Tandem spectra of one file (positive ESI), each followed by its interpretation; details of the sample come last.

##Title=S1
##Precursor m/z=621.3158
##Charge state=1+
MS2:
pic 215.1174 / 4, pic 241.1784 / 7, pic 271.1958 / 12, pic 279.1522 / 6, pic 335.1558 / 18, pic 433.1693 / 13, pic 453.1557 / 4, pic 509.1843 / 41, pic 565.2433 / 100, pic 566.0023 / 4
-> Ion formula C33H51O7P2+; adduct and structure open. A better scan would help confirm this. Retention 49.5 min.

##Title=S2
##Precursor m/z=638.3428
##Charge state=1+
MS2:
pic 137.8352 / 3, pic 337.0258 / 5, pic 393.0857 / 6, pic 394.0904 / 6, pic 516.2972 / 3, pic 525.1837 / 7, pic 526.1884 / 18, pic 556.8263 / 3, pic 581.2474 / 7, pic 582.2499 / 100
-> Best ion formula, uncertain: C33H54NO7P2+. Another ion of the same compound would help confirm this. Much of the strong signal is not assigned to this ion. Retention 49.5 min.

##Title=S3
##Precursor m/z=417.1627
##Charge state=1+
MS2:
pic 117.0111 / 43, pic 147.0219 / 13 C5H8O3P+, pic 147.1181 / 10 C11H15+, pic 165.0326 / 14, pic 210.9937 / 3 C5H9O5P2+, pic 229.0044 / 13 C5H11O6P2+, pic 305.0364 / 6 C11H15O6P2+, pic 361.0998 / 19 C15H23O6P2+ (C4H8 lost), pic 387.1525 / 3 C18H29O5P2+ (CH2O lost), pic 417.1626 / 100 C19H31O6P2+ precursor
-> Tentatively CC(C)(C)c1ccc(OP2OCC3(COP(O)OC3)CO2)c(C(C)(C)C)c1 or a related isomer (C19H30O6P2, [M+H]+). Confidence 0.52. Retention 49.8 min.
Structure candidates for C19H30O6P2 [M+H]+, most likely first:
  CC(C)(C)c1ccc(OP2OCC3(COP(O)OC3)CO2)c(C(C)(C)C)c1, p=0.35
  CC(C)(C)c1cccc(C(C)(C)C)c1OP1OCC2(COP(O)OC2)CO1 (in silico), p=0.03
  not listed, p=0.62

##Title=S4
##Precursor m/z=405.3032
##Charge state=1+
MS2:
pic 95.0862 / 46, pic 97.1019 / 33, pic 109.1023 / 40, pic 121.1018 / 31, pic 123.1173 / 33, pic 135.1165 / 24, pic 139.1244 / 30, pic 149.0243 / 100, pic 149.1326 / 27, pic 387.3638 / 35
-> Low-mass fragments fit 139.1244 C8H15N2+, 123.1173 C9H15+, 121.1018 C9H13+, 109.1023 C8H13+, 97.1019 C7H13+, 95.0862 C7H11+. Retention 49.9 min.

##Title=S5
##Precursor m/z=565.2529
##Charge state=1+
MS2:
pic 159.0819 / 11 C11H11O+, pic 215.1448 / 34 C15H19O+, pic 223.0536 / 57 C11H12O3P+, pic 271.2078 / 44 C19H27O+, pic 279.1165 / 61 C15H20O3P+, pic 335.1800 / 24 C19H28O3P+, pic 377.0942 / 19 C15H23O7P2+, pic 453.1261 / 50 C21H27O7P2+, pic 509.1892 / 100 C25H35O7P2+ (C4H8 lost), pic 565.2518 / 61 C29H43O7P2+ precursor
-> Best ion formula, uncertain: C29H43O7P2+. Confidence 0.58. Retention 49.9 min.

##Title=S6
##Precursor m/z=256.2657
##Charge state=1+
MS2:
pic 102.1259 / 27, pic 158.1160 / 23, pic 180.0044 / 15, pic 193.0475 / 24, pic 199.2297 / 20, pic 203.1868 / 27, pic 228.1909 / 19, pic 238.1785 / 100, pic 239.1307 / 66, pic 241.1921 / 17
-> Ion formula C16H34NO+; adduct and structure open. May be an in-source fragment. Much of the strong signal is not assigned to this ion. Retention 50.1 min.

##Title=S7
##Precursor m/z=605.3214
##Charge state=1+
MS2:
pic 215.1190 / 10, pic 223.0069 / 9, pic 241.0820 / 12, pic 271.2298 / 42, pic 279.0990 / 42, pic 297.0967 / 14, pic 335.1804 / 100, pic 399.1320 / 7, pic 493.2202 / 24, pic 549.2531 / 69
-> Ion formula C33H51O6P2+; adduct and structure open. A better scan would help confirm this. Retention 50.3 min.

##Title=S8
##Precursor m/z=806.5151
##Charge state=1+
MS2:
pic 241.1311 / 7, pic 370.2029 / 50, pic 371.2250 / 4 C23H31O4+, pic 588.3880 / 100, pic 589.4104 / 19 C42H53O2+
-> Ion C48H69N3NaO6+, likely [M+Na]+ of C48H69N3O6; structure open. Likely class: Benzene and substituted derivatives. A better scan would help confirm this. Confidence 0.75. Retention 50.4 min.
Structure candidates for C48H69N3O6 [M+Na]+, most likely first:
  Irganox 3114, CC(C)(C)c1cc(Cn2c(=O)n(Cc3cc(C(C)(C)C)c(O)c(C(C)(C)C)c3)c(=O)n(Cc3cc(C(C)(C)C)c(O)c(C(C)(C)C)c3)c2=O)cc(C(C)(C)C)c1O, p=0.30
  not listed, p=0.70

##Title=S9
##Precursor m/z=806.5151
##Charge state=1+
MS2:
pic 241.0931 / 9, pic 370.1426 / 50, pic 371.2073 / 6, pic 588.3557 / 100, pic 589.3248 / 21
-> Best ion formula, uncertain: C48H69N3NaO6+. A better scan would help confirm this. Retention 50.5 min.

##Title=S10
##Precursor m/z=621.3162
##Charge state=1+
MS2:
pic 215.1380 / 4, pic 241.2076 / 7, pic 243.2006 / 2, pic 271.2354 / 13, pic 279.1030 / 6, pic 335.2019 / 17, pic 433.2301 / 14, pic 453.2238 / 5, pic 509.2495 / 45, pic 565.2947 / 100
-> Ion formula C33H51O7P2+; adduct and structure open. A better scan would help confirm this. Much of the strong signal is not assigned to this ion. Retention 50.5 min.

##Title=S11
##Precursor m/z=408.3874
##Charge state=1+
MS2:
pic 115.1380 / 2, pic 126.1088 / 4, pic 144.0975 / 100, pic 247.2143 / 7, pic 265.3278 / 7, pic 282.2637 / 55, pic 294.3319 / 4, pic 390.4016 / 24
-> Ion formula C26H50NO2+; adduct and structure open. A better scan would help confirm this. Much of the strong signal is not assigned to this ion. Retention 50.7 min.

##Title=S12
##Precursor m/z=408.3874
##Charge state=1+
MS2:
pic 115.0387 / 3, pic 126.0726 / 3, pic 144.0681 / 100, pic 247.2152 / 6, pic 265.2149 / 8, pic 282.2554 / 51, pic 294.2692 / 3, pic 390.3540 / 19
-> Ion formula C26H50NO2+; adduct and structure open. A better scan would help confirm this. Much of the strong signal is not assigned to this ion. Retention 50.8 min.

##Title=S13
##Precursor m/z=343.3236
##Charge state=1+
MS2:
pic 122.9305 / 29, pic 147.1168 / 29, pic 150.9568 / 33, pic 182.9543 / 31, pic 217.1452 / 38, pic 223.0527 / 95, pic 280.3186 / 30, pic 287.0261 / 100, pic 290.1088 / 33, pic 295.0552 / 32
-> Best ion formula, uncertain: C21H43O3+. A better scan would help confirm this. Retention 51.2 min.

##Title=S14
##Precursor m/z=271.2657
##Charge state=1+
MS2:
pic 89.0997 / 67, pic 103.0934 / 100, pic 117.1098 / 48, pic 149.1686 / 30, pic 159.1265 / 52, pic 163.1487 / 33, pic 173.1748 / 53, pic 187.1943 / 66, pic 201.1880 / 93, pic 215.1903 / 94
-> Best ion formula, uncertain: C17H35O2+. Much of the strong signal is not assigned to this ion. Retention 51.3 min.

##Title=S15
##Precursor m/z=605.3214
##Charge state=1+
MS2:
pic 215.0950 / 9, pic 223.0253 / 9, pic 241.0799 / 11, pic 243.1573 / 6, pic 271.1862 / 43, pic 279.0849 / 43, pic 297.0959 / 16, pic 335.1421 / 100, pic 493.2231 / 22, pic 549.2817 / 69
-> Ion formula C33H51O6P2+; adduct and structure open. A better scan would help confirm this. Retention 51.4 min.

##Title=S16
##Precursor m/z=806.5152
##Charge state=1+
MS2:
pic 184.0839 / 2, pic 241.1308 / 9, pic 370.1620 / 48 C28H20N+, pic 371.1387 / 5 C21H20N2NaO3+, pic 588.3741 / 100 C37H50NO5+, pic 589.3724 / 17
-> Ion C48H69N3NaO6+, likely [M+Na]+ of C48H69N3O6; structure open. Likely class: Benzene and substituted derivatives. A better scan would help confirm this. Confidence 0.75. Retention 51.5 min.
Structure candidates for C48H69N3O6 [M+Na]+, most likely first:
  Irganox 3114, CC(C)(C)c1cc(Cn2c(=O)n(Cc3cc(C(C)(C)C)c(O)c(C(C)(C)C)c3)c(=O)n(Cc3cc(C(C)(C)C)c(O)c(C(C)(C)C)c3)c2=O)cc(C(C)(C)C)c1O, p=0.30
  not listed, p=0.70

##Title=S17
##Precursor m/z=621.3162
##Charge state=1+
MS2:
pic 215.0890 / 4, pic 241.1843 / 8, pic 271.2026 / 13, pic 279.0858 / 6, pic 335.1811 / 16, pic 433.1667 / 12, pic 453.1970 / 5, pic 509.1918 / 38, pic 565.2516 / 100 C29H43O7P2+ (C4H8 lost)
-> Ion C33H51O7P2+, likely [M+H]+ of C33H50O7P2; structure open. A better scan would help confirm this. Confidence 0.89. Retention 51.6 min.
Structure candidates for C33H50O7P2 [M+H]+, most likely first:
  CC(C)(C)c1ccc(OP2OCC3(CO2)COP(=O)(Oc2ccc(C(C)(C)C)cc2C(C)(C)C)OC3)c(C(C)(C)C)c1, p=0.29
  CC(C)(C)c1ccc(OP2(=O)OCC3(CO2)COP(=O)(c2ccc(C(C)(C)C)cc2C(C)(C)C)OC3)c(C(C)(C)C)c1 (in silico), p=0.03
  not listed, p=0.68

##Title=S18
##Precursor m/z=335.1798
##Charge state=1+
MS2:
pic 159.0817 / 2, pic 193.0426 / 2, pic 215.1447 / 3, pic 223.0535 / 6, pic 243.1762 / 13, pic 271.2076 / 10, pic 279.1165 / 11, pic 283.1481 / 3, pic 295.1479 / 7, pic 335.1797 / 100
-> Neutral losses: C4H8 to 279.1165. Candidate ion formulas, none certain: C20H28ClO2+ (score 0.42, explains 100%). Retention 51.8 min.

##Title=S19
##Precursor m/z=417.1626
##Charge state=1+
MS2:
pic 117.0110 / 18, pic 147.0217 / 9 C5H8O3P+, pic 147.1179 / 9 C11H15+, pic 165.0325 / 10, pic 210.9935 / 3 C5H9O5P2+, pic 229.0042 / 13 C5H11O6P2+, pic 279.1169 / 2 C15H20O3P+, pic 305.0361 / 6 C11H15O6P2+, pic 361.0994 / 13 C15H23O6P2+ (C4H8 lost), pic 417.1622 / 100 C19H31O6P2+ precursor
-> Tentatively CC(C)(C)c1ccc(OP2OCC3(COP(O)OC3)CO2)c(C(C)(C)C)c1 or a related isomer (C19H30O6P2, [M+H]+). Confidence 0.52. Retention 51.8 min.
Structure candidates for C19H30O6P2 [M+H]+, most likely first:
  CC(C)(C)c1ccc(OP2OCC3(COP(O)OC3)CO2)c(C(C)(C)C)c1, p=0.35
  CC(C)(C)c1cccc(C(C)(C)C)c1OP1OCC2(COP(O)OC2)CO1 (in silico), p=0.03
  not listed, p=0.62

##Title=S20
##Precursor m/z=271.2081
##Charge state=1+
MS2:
pic 103.1156 / 7, pic 121.1308 / 10, pic 159.1114 / 67, pic 173.2003 / 7, pic 187.2323 / 9, pic 199.2314 / 9, pic 201.2356 / 9, pic 213.2715 / 10, pic 215.1815 / 100 C16H23+ (C3H4O lost), pic 253.2438 / 8
-> Best ion formula, uncertain: C19H27O+. This spectrum alone may not be enough to confirm it. Confidence 0.65. Retention 52.3 min.

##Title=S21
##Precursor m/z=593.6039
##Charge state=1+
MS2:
pic 141.9149 / 2, pic 282.2809 / 4, pic 309.3286 / 25 C20H41N2+, pic 310.3125 / 100 C20H40NO+, pic 312.3287 / 8 C20H42NO+, pic 327.3389 / 55 C20H43N2O+
-> Likely CCCCCCCCCCCCCCCCCC(=O)NCCNC(=O)CCCCCCCCCCCCCCCCC or a close isomer (C38H76N2O2, [M+H]+). Likely class: Fatty Acyls. Confidence 0.73. Retention 52.3 min.
Structure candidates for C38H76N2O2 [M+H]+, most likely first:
  CCCCCCCCCCCCCCCCCC(=O)NCCNC(=O)CCCCCCCCCCCCCCCCC, p=0.73
  not listed, p=0.27

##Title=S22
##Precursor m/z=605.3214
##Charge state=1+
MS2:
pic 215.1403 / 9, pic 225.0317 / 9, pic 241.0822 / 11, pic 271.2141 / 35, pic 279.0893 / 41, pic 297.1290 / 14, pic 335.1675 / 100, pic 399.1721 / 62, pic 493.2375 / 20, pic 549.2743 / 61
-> Ion formula C33H51O6P2+; adduct and structure open. A better scan would help confirm this. Retention 52.4 min.

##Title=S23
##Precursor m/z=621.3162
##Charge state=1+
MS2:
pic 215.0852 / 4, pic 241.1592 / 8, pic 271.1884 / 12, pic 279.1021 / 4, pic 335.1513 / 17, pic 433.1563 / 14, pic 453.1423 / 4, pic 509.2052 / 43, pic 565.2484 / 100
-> Ion formula C33H51O7P2+; adduct and structure open. A better scan would help confirm this. Retention 52.7 min.

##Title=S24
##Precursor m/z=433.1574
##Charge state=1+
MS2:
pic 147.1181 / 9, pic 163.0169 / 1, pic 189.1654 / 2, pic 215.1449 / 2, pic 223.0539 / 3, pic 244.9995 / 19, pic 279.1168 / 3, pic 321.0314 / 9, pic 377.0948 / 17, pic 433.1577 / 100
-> Neutral losses: C4H8 to 377.0948. Low-mass fragments fit 147.1181 C11H15+. Candidate ion formulas, none certain: C19H31O7P2+ (score 0.40, explains 100%); C24H27NaO4P+ (score 0.15, explains 100%). Retention 52.8 min.

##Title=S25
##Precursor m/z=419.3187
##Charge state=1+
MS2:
pic 95.0864 / 4 C7H11+, pic 97.1020 / 4 C7H13+, pic 109.1017 / 6 C8H13+, pic 111.0820 / 4, pic 117.0108 / 7, pic 121.1019 / 8 C9H13+, pic 149.0245 / 100 C8H5O3+, pic 149.1333 / 5 C11H17+, pic 212.7678 / 4, pic 401.3816 / 9
-> Ion C26H43O4+, likely [M+H]+ of C26H42O4; structure open. Confidence 0.86. Retention 53.4 min.

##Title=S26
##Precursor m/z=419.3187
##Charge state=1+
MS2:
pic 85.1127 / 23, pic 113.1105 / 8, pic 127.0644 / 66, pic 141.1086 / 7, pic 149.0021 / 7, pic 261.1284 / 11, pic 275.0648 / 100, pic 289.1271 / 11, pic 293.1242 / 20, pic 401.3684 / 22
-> Ion formula C26H43O4+; adduct and structure open. A better scan would help confirm this. Much of the strong signal is not assigned to this ion. Retention 53.4 min.

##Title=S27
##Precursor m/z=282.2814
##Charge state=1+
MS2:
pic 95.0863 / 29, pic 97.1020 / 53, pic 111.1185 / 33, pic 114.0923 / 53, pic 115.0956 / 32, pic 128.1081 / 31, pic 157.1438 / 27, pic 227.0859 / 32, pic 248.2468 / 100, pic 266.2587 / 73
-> Best ion formula, uncertain: C18H36NO+. Retention 53.9 min.

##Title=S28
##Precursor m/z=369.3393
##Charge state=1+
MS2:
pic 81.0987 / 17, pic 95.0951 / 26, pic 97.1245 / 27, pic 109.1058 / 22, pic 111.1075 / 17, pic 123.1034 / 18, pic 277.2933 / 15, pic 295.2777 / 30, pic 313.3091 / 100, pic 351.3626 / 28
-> Ion formula C23H45O3+; adduct and structure open. A better scan would help confirm this. Much of the strong signal is not assigned to this ion. Retention 53.9 min.

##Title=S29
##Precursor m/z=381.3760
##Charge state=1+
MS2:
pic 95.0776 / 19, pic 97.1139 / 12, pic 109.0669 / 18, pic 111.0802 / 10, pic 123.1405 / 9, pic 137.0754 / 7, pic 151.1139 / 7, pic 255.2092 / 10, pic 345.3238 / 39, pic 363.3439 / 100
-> Ion formula C25H49O2+; adduct and structure open. A better scan would help confirm this. Much of the strong signal is not assigned to this ion. Retention 54.1 min.

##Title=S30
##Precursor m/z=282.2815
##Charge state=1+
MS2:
pic 95.0863 / 8 C7H11+, pic 97.1020 / 15 C7H13+, pic 111.1178 / 10 C8H15+, pic 114.0923 / 11 C6H12NO+, pic 128.1081 / 9 C7H14NO+, pic 135.1179 / 10 C10H15+, pic 149.1336 / 8 C11H17+, pic 247.2440 / 31 C18H31+ (H2O + NH3 lost), pic 265.2549 / 28 C18H33O+ (NH3 lost), pic 282.2814 / 100 C18H36NO+ precursor
-> A weak lead: FA 18:1 amide, C18H35NO, [M+H]+. Confidence 0.53. Retention 54.2 min.

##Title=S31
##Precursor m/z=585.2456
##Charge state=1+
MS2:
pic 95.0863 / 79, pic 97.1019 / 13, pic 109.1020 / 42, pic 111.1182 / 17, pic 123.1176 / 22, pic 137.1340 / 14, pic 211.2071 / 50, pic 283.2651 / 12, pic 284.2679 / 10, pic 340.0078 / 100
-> Low-mass fragments fit 137.1340 C10H17+, 123.1176 C9H15+, 111.1182 C8H15+, 109.1020 C8H13+, 97.1019 C7H13+, 95.0863 C7H11+. Retention 54.3 min.

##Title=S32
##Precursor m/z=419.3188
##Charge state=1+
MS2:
pic 95.0862 / 7 C7H11+, pic 97.0658 / 4 C6H9O+, pic 107.0867 / 4, pic 109.1021 / 7 C8H13+, pic 117.0108 / 7, pic 121.1022 / 7 C9H13+, pic 135.1177 / 4 C10H15+, pic 149.0245 / 100 C8H5O3+, pic 363.1062 / 4, pic 401.3793 / 12
-> Ion C26H43O4+, likely [M+H]+ of C26H42O4; structure open. Confidence 0.85. Retention 54.4 min.

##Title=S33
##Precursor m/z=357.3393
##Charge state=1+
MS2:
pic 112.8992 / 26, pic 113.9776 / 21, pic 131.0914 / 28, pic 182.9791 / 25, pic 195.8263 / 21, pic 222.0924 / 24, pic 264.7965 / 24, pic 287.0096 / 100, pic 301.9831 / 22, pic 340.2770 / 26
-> Best ion formula, uncertain: C22H45O3+. Another ion of the same compound would help confirm this. Retention 54.7 min.

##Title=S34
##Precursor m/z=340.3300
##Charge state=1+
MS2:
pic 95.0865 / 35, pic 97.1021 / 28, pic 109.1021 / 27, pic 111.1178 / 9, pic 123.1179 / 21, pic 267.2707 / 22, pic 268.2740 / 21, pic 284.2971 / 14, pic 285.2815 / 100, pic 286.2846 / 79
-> Low-mass fragments fit 123.1179 C9H15+, 111.1178 C8H15+, 109.1021 C8H13+, 97.1021 C7H13+, 95.0865 C7H11+. Retention 54.7 min.

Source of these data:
Source: Mus musculus
Mass spectrometer: LTQ Orbitrap Velos
Preparation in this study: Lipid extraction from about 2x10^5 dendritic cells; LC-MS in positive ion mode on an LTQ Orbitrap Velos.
Study design: Lipidomics of mouse dendritic cells infected with wild-type West Nile virus (NY strain), compared with mock-inoculated and untreated cells. Cells were sampled over a time course from 0 to 24 hours with two biological replicates per condition.
Sample: method: lipidomics, positive mode, LTQ Orbitrap Velos; treatment: West Nile virus wild type (WNV-NY); material: dendritic cells; time: 24 h
Data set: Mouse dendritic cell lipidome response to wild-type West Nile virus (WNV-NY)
Tags: omics, proteomics, West Nile virus
